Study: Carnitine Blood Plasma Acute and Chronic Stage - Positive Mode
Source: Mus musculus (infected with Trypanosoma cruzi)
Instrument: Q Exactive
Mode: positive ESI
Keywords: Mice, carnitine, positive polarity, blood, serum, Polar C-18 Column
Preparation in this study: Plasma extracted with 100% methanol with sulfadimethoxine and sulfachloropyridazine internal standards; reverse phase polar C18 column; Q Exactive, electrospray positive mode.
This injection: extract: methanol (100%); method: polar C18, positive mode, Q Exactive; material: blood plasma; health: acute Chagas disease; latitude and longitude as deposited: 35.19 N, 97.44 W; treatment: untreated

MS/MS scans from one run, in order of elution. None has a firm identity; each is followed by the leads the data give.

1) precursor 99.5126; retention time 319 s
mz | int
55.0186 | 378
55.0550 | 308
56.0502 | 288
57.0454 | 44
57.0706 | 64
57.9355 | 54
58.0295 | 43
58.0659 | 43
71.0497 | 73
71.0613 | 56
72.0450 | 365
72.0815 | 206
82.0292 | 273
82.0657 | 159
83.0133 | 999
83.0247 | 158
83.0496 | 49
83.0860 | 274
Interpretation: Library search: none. Formula: undetermined.

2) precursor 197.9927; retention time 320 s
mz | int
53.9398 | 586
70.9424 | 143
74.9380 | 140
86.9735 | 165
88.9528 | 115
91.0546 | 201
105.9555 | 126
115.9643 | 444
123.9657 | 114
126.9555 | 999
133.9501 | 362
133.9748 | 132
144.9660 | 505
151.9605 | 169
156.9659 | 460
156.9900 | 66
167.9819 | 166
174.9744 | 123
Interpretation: Likely inorganic or metal-containing ion.

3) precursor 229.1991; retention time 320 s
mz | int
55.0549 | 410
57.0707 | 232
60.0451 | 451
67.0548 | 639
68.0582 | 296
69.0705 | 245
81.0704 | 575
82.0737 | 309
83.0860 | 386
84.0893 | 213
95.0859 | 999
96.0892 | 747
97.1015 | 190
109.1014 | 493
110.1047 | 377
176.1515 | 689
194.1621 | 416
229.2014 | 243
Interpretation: C13H26NO2+; most likely C13H25NO2 as [M+H]+. No structure assigned. The selected precursor is its M+1 isotope peak.

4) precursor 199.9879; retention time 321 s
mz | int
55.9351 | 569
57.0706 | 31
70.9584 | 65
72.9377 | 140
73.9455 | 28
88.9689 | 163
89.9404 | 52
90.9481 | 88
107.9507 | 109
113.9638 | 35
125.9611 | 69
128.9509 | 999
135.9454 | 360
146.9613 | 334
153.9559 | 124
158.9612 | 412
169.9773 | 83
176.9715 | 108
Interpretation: Likely inorganic or metal-containing ion.

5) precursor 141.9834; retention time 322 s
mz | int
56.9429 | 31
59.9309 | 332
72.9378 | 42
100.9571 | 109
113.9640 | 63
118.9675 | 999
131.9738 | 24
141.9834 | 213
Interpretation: Likely inorganic or metal-containing ion.

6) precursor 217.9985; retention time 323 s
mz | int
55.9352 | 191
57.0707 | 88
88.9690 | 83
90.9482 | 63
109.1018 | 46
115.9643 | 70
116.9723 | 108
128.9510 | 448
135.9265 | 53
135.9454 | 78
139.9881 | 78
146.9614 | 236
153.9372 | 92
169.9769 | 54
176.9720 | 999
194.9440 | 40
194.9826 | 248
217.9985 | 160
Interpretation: Likely inorganic or metal-containing ion.

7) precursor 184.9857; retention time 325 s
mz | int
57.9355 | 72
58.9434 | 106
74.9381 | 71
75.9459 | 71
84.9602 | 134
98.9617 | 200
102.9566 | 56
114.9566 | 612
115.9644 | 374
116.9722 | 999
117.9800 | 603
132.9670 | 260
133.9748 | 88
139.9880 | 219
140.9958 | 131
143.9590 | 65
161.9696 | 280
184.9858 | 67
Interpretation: Likely inorganic or metal-containing ion.

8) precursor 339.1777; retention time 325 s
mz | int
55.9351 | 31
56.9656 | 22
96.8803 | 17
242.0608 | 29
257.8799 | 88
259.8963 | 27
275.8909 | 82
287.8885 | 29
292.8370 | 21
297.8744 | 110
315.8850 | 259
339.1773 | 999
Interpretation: Composition C16H28NaO6+; not identified further. This ion alone may not settle the call.

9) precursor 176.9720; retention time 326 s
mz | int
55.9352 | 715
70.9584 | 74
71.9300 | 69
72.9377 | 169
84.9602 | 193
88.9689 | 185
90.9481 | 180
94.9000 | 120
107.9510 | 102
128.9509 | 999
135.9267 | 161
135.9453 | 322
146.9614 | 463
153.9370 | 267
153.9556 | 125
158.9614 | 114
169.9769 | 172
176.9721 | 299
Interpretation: Likely inorganic or metal-containing ion.

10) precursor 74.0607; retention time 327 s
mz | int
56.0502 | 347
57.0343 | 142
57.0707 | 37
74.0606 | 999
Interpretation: Best ion formula, uncertain: C3H8NO+.
Peaks:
  74.0606 precursor
  57.0343 C3H5O+
  56.0502 C3H6N+
Chance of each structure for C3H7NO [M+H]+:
  0.15 2-aminoprop-2-en-1-ol, C=C(N)CO
  0.11 N-Methylacetamide, CNC(C)=O
  0.09 Propanamide, CCC(N)=O
  0.08 3-aminoprop-2-en-1-ol, NC=CCO
  0.07 Aminoacetone, CC(=O)CN
  0.50 something else

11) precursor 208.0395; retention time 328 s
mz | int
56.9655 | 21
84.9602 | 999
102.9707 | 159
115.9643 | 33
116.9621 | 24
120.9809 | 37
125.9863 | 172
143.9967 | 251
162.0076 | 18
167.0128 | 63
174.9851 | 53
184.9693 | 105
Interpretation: Reads as calcium adduct ion (CaC7H10N3O2+).

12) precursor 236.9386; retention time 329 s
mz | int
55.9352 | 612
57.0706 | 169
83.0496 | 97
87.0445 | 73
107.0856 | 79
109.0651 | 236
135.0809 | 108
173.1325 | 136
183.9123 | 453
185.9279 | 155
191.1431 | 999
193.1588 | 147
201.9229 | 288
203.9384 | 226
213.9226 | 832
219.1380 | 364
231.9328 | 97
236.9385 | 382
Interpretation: Likely inorganic or metal-containing ion. A better scan would help confirm this.

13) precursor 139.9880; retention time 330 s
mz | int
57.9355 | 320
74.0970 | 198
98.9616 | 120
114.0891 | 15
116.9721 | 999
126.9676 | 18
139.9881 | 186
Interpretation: Likely inorganic or metal-containing ion. A better scan would help confirm this.

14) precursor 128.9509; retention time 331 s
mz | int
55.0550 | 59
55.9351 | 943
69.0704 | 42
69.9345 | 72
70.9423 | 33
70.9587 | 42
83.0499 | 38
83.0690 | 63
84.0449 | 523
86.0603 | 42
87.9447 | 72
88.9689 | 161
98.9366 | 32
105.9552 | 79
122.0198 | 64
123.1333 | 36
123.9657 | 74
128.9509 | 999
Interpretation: Likely inorganic or metal-containing ion.

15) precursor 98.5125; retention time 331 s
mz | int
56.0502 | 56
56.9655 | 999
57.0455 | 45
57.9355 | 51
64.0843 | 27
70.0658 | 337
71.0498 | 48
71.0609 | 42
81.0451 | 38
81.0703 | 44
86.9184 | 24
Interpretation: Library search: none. Formula: undetermined.

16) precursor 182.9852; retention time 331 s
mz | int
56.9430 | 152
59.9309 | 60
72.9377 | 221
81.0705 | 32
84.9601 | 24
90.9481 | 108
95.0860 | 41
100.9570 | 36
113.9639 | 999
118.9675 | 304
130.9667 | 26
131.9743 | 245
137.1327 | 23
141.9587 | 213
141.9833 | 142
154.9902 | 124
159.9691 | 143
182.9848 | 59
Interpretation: Likely inorganic or metal-containing ion.

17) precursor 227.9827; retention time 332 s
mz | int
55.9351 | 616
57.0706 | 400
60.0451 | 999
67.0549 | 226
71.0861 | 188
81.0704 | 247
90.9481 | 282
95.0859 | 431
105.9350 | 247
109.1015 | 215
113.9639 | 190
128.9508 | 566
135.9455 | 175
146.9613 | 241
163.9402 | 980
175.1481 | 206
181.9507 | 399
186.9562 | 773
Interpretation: Likely inorganic or metal-containing ion.

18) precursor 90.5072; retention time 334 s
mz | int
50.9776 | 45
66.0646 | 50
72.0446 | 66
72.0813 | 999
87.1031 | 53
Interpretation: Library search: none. Formula: undetermined.

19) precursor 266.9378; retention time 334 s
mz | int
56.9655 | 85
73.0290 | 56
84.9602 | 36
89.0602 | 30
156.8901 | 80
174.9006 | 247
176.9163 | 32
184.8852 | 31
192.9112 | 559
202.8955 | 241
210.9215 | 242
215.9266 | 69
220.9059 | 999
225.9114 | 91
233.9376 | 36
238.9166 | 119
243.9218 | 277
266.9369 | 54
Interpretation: Likely inorganic or metal-containing ion.

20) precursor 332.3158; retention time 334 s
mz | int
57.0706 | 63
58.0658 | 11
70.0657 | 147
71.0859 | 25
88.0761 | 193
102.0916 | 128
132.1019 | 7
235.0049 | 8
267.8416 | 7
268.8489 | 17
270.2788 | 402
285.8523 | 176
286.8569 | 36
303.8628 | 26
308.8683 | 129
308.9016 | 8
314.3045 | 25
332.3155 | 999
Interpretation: C19H42NO3+; most likely C19H41NO3 as [M+H]+. No structure assigned. Class: Organonitrogen compounds.
Peaks:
  332.3155 precursor
  270.2788 C17H36NO+
  102.0916 C5H12NO+
  88.0761 C4H10NO+
  71.0859 C5H11+
  70.0657 C4H8N+
  57.0706 C4H9+
Chance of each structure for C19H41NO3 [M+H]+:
  0.20 CCCCCCCCCCCCCN(CCO)CCOCCO (in silico)
  0.80 something else

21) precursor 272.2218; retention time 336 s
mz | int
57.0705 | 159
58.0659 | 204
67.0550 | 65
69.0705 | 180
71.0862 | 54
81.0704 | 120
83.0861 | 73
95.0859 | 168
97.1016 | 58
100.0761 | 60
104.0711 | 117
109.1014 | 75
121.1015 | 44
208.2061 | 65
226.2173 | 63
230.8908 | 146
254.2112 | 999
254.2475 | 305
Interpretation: C15H30NO3+; most likely C15H29NO3 as [M+H]+. No structure assigned.
Peaks:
  254.2112 C15H28NO2+
  226.2173 C14H28NO+
  208.2061 C14H26N+
  121.1015 C9H13+
  109.1014 C8H13+
  104.0711 C4H10NO2+
  100.0761 C5H10NO+
  97.1016 C7H13+
  95.0859 C7H11+
  83.0861 C6H11+
  81.0704 C6H9+
  71.0862 C5H11+
  69.0705 C5H9+
  67.0550 C5H7+
  58.0659 C3H8N+
  57.0705 C4H9+
Chance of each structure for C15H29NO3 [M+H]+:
  0.11 15-amino-15-oxopentadecanoic acid, NC(=O)CCCCCCCCCCCCCC(=O)O (in silico)
  0.06 N-Dodecanoyl-N-methylglycine, CCCCCCCCCCCC(=O)N(C)CC(=O)O
  0.83 something else

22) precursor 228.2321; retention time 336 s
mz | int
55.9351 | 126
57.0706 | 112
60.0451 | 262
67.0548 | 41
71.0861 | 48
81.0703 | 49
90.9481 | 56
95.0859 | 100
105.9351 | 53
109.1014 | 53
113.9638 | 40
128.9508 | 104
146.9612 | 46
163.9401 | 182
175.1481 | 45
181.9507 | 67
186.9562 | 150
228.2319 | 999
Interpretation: C14H30NO+; most likely C14H29NO as [M+H]+. No structure assigned.

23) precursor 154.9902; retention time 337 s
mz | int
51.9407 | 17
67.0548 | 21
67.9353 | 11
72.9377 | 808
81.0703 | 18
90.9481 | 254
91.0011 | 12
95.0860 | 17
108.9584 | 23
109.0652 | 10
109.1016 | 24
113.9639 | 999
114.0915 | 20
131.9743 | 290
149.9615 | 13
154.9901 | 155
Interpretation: Likely inorganic or metal-containing ion.

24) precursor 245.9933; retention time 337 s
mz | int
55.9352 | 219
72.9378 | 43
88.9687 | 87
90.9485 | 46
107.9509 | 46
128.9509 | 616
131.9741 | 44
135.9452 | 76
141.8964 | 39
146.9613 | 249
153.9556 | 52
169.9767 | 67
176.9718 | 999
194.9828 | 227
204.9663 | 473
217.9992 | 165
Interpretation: Likely inorganic or metal-containing ion.

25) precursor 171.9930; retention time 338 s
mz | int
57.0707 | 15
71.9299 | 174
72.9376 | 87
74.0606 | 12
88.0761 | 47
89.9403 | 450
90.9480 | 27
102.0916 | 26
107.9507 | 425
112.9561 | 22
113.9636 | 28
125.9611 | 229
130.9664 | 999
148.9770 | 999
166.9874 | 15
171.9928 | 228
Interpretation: Likely inorganic or metal-containing ion.
